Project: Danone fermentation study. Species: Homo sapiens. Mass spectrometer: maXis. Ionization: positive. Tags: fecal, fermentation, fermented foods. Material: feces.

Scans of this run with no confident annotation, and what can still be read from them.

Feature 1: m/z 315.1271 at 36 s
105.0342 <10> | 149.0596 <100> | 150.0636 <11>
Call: Formula candidates: C11H23O10+ (67% of fragment height).

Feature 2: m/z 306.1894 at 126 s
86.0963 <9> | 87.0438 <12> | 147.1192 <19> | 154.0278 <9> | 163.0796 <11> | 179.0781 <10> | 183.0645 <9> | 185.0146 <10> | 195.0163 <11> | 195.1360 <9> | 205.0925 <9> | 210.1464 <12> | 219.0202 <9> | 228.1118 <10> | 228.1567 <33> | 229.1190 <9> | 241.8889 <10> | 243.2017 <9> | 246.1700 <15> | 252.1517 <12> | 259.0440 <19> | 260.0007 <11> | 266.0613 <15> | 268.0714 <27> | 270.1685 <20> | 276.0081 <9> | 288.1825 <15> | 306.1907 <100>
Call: Precursor loses 2 H2O to 270.1685. Fragments with one fitting formula: 87.0438 C4H7O2+, 86.0963 C5H12N+. Commonly read as 86.0963 (leucine or isoleucine immonium), though other structures fit.

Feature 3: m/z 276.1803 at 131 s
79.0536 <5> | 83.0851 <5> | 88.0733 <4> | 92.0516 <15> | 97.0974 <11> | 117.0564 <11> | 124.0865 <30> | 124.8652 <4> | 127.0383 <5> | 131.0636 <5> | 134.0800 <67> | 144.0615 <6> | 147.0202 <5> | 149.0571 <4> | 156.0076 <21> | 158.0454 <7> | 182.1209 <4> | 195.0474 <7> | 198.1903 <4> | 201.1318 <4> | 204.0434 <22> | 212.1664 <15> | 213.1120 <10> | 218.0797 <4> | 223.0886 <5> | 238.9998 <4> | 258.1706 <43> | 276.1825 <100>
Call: Precursor loses H2O to 258.1706. Fragments with one fitting formula: 124.0865 C6H10N3+, 83.0851 C6H11+.

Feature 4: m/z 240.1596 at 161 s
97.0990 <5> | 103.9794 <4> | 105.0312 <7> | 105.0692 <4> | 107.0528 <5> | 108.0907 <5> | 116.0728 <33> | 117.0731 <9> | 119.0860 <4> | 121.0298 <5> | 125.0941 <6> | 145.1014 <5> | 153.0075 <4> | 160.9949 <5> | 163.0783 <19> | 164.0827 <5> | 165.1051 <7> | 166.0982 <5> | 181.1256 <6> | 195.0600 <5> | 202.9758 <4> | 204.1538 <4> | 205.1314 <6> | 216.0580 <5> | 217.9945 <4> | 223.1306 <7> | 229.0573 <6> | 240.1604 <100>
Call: Ion formula probably C13H22NO3+.

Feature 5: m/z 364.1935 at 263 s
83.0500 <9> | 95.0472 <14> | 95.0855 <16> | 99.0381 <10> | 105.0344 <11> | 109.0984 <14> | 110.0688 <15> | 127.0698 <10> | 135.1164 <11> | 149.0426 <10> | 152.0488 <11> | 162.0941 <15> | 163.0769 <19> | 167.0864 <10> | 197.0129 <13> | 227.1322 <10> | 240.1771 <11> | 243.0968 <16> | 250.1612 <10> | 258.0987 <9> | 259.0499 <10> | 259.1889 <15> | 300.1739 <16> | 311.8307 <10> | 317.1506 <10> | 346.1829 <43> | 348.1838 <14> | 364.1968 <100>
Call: Precursor loses H2O to 346.1829. Fragments with one fitting formula: 135.1164 C10H15+, 95.0855 C7H11+.

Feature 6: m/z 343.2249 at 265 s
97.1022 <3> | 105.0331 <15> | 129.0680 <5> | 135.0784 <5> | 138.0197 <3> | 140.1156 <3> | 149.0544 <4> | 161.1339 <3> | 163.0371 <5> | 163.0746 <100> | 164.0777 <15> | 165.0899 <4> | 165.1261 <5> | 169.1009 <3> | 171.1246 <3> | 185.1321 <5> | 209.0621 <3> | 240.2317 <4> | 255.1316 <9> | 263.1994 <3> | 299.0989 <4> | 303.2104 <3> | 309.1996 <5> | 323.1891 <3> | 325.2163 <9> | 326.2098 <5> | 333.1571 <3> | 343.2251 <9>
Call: [M+Na]+ of C20H32O3; best candidate, uncertain: Grindelic acid, CC1=CCC2C(C)(C)CCCC2(C)C12CCC(C)(CC(=O)O)O2. Likely class: Prenol lipids.
Annotated peaks: 343.2251 C20H32NaO3+ (precursor) | 185.1321 C14H17+ | 163.0746 C10H11O2+ | 163.0371 C7H8NaO3+ | 135.0784 C7H12NaO+ | 105.0331 C7H5O+
Chance of each structure for C20H32O3 [M+Na]+: Grindelic acid, CC1=CCC2C(C)(C)CCCC2(C)C12CCC(C)(CC(=O)O)O2 (0.60) | something else (0.40)

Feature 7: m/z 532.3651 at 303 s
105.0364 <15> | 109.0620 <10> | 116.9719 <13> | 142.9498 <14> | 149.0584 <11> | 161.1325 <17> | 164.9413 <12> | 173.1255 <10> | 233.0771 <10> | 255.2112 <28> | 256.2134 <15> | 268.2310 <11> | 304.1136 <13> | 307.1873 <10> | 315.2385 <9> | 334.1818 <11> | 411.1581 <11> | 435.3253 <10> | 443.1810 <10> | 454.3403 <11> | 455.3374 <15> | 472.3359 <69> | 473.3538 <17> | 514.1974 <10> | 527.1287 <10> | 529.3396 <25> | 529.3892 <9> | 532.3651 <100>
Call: Ion formula probably C31H50NO6+. A better scan would help confirm this.

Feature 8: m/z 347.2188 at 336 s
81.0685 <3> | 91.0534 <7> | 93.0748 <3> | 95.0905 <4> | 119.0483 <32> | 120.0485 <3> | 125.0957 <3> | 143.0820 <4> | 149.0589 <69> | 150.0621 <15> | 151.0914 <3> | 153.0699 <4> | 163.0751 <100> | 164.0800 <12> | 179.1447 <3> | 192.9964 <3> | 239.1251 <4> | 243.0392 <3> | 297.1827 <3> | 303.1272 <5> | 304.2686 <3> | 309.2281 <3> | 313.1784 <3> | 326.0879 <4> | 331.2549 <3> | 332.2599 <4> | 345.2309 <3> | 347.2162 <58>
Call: Fragments with one fitting formula: 91.0534 C7H7+. Formula candidates: C19H32NaO4+ (59% of fragment height).
